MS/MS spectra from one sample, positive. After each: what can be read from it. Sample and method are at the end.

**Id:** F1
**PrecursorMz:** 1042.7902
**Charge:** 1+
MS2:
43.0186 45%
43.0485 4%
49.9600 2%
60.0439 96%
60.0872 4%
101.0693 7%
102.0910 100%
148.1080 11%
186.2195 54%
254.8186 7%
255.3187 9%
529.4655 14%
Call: Fragments with one fitting formula: 60.0439 C2H6NO+, 43.0186 C2H3O+. tR 8.1 min.

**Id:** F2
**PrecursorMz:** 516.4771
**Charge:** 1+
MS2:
60.0438 5% "C2H6NO+"
121.0641 34% "C8H9O+"
121.1639 1%
138.0914 42% "C8H12NO+"
186.2200 9% "C12H28N+"
231.7350 3%
314.2898 5%
400.2178 5%
516.4780 100% "C34H62NO2+ (precursor)"
Call: Tentatively N-[2-(4-hydroxyphenyl)ethyl]hexacosanamide, CCCCCCCCCCCCCCCCCCCCCCCCCC(=O)NCCc1ccc(O)cc1 or a related isomer (C34H61NO2, [M+H]+). Confidence 0.54. tR 8.1 min.
Ranked candidates for C34H61NO2 [M+H]+: N-[2-(4-hydroxyphenyl)ethyl]hexacosanamide, CCCCCCCCCCCCCCCCCCCCCCCCCC(=O)NCCc1ccc(O)cc1 (54%); other (46%)

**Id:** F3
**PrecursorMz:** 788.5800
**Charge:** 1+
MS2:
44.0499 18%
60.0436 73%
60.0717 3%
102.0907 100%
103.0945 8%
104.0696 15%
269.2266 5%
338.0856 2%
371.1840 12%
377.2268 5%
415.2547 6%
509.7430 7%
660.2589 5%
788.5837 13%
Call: Fragments with one fitting formula: 104.0696 C4H10NO2+, 60.0436 C2H6NO+, 44.0499 C2H6N+. tR 8.2 min.

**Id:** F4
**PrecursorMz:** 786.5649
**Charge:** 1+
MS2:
60.0446 74%
60.0683 7%
87.0914 52%
101.8989 14%
102.0908 100%
102.1197 5%
102.1386 4%
170.1159 18% "C9H16NO2+"
171.9374 9%
187.0550 11%
271.1833 7%
357.1353 25%
629.4393 52% "C34H64NO7P+•"
629.5335 3%
Call: Tentative composition C43H81NO9P+. A better scan would help confirm this. Confidence 0.68. tR 8.2 min.

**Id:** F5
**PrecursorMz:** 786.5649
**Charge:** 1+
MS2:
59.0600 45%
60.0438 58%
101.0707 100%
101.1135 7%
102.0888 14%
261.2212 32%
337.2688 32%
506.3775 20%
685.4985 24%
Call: Tentative composition C43H81NO9P+. A better scan would help confirm this. tR 8.3 min.

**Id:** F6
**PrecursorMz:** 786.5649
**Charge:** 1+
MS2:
60.0441 47%
60.0838 2%
102.0905 100%
102.1364 5%
177.1646 11% "C13H21+"
195.1126 10% "C8H20O3P+"
244.1550 31% "C12H22NO4+"
244.1898 2%
253.0177 28%
297.1833 30%
297.2557 2%
400.1975 8%
600.5040 7%
Call: Tentative composition C43H81NO9P+. A better scan would help confirm this. Confidence 0.74. tR 8.3 min.

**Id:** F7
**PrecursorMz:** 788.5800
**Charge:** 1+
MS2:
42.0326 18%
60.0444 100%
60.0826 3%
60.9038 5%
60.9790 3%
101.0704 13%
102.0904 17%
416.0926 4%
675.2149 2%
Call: Fragments with one fitting formula: 101.0704 C4H9N2O+, 60.0444 C2H6NO+, 42.0326 C2H4N+. tR 8.3 min.

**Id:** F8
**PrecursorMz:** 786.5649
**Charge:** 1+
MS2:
59.0608 16%
63.9124 6%
102.0917 100%
123.1163 16% "C9H15+"
577.4332 22%
577.5258 3%
768.5686 11%
Call: Tentative composition C43H81NO9P+. Confidence 0.72. tR 8.3 min.

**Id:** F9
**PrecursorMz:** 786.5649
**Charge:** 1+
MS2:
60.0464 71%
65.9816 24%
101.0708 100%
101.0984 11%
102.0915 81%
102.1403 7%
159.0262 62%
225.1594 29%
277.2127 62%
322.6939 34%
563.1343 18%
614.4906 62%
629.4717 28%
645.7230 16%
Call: Tentative composition C43H81NO9P+. A better scan would help confirm this. Some main peaks are unassigned, so the spectrum may be mixed. tR 8.3 min.

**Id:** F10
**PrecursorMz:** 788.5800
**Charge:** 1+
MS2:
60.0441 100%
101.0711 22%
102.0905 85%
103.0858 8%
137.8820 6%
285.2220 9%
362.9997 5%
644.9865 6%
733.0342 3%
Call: Fragments with one fitting formula: 103.0858 C4H11N2O+, 101.0711 C4H9N2O+, 60.0441 C2H6NO+. tR 8.4 min.

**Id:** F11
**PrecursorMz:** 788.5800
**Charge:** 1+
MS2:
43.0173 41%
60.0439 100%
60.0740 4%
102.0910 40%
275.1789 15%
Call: Fragments with one fitting formula: 60.0439 C2H6NO+, 43.0173 C2H3O+. tR 8.4 min.

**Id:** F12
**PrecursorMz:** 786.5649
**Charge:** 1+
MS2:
60.0425 72%
60.0871 9%
101.0695 43%
101.1019 4%
102.0903 100%
111.9004 5%
505.4220 23% "C32H57O4+"
Call: Tentative composition C43H81NO9P+. A better scan would help confirm this. Confidence 0.79. tR 8.4 min.

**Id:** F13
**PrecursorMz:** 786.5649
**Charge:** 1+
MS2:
60.0440 100%
60.0737 6%
101.0685 70%
101.1227 3%
102.0909 3%
179.1059 58% "C11H15O2+"
179.1574 6%
430.3965 4%
504.9763 3%
614.5076 10%
770.2666 3%
Call: Tentative composition C43H81NO9P+. A better scan would help confirm this. Confidence 0.79. tR 8.4 min.

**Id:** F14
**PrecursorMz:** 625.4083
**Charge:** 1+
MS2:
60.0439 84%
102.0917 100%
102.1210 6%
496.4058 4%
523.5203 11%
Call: Fragments with one fitting formula: 102.0917 C5H12NO+, 60.0439 C2H6NO+. tR 8.4 min.

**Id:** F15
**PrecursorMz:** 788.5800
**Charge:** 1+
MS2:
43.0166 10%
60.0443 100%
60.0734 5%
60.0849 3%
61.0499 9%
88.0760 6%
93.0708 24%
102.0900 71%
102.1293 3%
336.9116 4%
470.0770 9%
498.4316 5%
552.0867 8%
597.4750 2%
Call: Fragments with one fitting formula: 88.0760 C4H10NO+, 60.0443 C2H6NO+, 43.0166 C2H3O+. tR 8.4 min.

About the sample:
Organism: Thapsia garganica
Preparation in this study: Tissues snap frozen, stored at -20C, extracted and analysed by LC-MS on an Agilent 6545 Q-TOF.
Study: Thapsia Chemical Defense
MassIVE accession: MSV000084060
